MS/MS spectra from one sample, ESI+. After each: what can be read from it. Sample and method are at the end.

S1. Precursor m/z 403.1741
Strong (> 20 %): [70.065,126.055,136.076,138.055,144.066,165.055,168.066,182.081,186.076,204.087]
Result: By mass alone: 144.066 C6H10NO3+, 70.065 C4H8N+. No formula scored well. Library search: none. Retention 26 s.

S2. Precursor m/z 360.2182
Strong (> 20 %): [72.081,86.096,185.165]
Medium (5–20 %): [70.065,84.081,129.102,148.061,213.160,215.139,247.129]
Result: By mass alone: 86.096 C5H12N+, 84.081 C5H10N+, 72.081 C4H10N+, 70.065 C4H8N+. No formula scored well. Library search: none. Retention 42 s.

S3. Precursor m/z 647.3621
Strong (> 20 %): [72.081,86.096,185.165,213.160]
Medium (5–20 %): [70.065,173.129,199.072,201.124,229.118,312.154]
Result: Ion C28H51N6O11+, likely [M+H]+ of C28H50N6O11; structure open. Retention 122 s.
Peak formulas, by exact mass: 70.065 = C4H8N+; 72.081 = C4H10N+; 86.096 = C5H12N+; 173.129 = C8H17N2O2+; 185.165 = C10H21N2O+; 201.124 = C9H17N2O3+; 213.160 = C11H21N2O2+; 312.154 = C14H22N3O5+

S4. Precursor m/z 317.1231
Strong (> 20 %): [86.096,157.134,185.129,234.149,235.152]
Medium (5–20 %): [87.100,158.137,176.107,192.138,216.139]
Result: By mass alone: 86.096 C5H12N+. No formula scored well. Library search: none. Retention 134 s.

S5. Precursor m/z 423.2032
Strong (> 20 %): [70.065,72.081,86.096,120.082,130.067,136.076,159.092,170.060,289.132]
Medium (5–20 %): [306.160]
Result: Best ion formula, uncertain: C21H28N4NaO4+. This ion alone may not settle the call. Retention 158 s.
Peak formulas, by exact mass: 70.065 = C4H8N+; 72.081 = C4H10N+; 86.096 = C5H12N+; 136.076 = C8H10NO+; 159.092 = C10H11N2+; 170.060 = C11H8NO+

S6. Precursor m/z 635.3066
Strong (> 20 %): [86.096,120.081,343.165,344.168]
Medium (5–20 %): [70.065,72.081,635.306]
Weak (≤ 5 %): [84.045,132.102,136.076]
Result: Best ion formula, uncertain: C34H43N4O8+. Retention 180 s.
Peak formulas, by exact mass: 70.065 = C4H8N+; 72.081 = C4H10N+; 86.096 = C5H12N+; 120.081 = C8H10N+; 136.076 = C8H10NO+; 343.165 = C19H23N2O4+; 635.306 = C34H43N4O8+ precursor

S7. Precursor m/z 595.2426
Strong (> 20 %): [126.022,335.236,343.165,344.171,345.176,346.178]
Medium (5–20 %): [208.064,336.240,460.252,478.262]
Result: Composition C26H44NO10S2+; not identified further. Likely class: Steroids and steroid derivatives. The selected precursor is its M+1 isotope peak. Retention 198 s.

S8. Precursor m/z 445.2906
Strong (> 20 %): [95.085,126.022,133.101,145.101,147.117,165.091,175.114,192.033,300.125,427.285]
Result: By mass alone: 147.117 C11H15+, 145.101 C11H13+, 133.101 C10H13+, 95.085 C7H11+. No formula scored well. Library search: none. Retention 220 s.

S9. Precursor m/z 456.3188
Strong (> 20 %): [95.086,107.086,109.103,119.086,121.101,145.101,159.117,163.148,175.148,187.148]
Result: Best ion formula, uncertain: C29H43O4+. The selected precursor is its M+1 isotope peak. Retention 263 s.

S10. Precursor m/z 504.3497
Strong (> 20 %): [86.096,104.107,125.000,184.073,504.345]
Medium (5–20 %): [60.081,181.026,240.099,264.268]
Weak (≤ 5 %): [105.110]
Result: By mass alone: 104.107 C5H14NO+, 86.096 C5H12N+, 60.081 C3H10N+. No formula scored well. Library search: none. Retention 311 s.

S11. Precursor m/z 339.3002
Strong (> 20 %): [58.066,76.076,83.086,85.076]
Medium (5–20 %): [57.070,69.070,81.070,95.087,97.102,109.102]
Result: By mass alone: 97.102 C7H13+, 95.087 C7H11+, 85.076 C4H9N2+, 83.086 C6H11+, 81.070 C6H9+, 76.076 C3H10NO+, 69.070 C5H9+, 58.066 C3H8N+, 57.070 C4H9+. Formula candidates: C20H39N2O2+ 0.45. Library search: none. Retention 341 s.

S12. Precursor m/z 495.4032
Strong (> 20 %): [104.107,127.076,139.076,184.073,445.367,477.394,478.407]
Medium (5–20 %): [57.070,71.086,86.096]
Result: Neutral losses: H2O to 477.394. By mass alone: 104.107 C5H14NO+, 86.096 C5H12N+, 71.086 C5H11+, 57.070 C4H9+. No formula scored well. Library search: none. Retention 364 s.

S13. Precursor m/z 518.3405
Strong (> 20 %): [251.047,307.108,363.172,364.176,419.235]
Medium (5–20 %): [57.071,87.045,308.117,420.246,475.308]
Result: Best ion formula, uncertain: C30H49NO4P+. Retention 446 s.
Peak formulas, by exact mass: 57.071 = C4H9+; 251.047 = C12H12O4P+; 307.108 = C16H20O4P+; 363.172 = C20H28O4P+; 419.235 = C24H36O4P+
Structure candidates for C30H45O4P [M+NH4]+, most likely first: C=COP(=O)(Oc1ccc(C(C)(C)C)cc1C(C)(C)C)Oc1ccc(C(C)(C)C)cc1C(C)(C)C (in silico): 0.18; something else: 0.82

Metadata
Organism: Mus musculus
Instrument: Q-Exactive
Study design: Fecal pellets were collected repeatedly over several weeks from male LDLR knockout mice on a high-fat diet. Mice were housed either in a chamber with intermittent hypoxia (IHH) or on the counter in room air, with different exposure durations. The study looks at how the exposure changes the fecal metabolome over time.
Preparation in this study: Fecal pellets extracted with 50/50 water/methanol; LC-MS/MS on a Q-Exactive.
Sample metadata: treatment: intermittent hypoxia (IHH); cage: 5; dose: 6 weeks; latitude and longitude as deposited: 32.84 N, 117.26 W; time: collection 2; medium: high-fat diet; extract: 50/50 water/methanol; genotype: LDLR knockout; material: feces; setting: In chamber
Project: Mouse Fecal Metabolites
